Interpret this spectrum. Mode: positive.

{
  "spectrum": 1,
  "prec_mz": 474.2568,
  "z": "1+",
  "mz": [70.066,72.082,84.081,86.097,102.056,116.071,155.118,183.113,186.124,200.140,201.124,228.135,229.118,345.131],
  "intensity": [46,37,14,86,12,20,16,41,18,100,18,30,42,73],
  "ann": ["C4H8N+","C4H10N+","C5H10N+","C5H12N+","C4H8NO2+","C5H10NO2+","C8H15N2O+","C9H15N2O2+","C8H16N3O2+","C9H18N3O2+","C9H17N2O3+","C10H18N3O3+","C10H17N2O4+","C14H21N2O8+ (C6H15N3 lost)"]
}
C20H36N5O8+; most likely C20H35N5O8 as [M+H]+. No structure assigned. This scan alone may not settle the call. (p = 0.90). tR 8.8 min.

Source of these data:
Source: Mus musculus
Mass spectrometer: Q-Exactive
Study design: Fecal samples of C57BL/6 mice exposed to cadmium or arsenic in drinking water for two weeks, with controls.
Method: nanoLC Q-Exactive positive DDA
Time: 2 weeks exposure
Medium: drinking water
Strain: C57BL/6
Material: feces
Study: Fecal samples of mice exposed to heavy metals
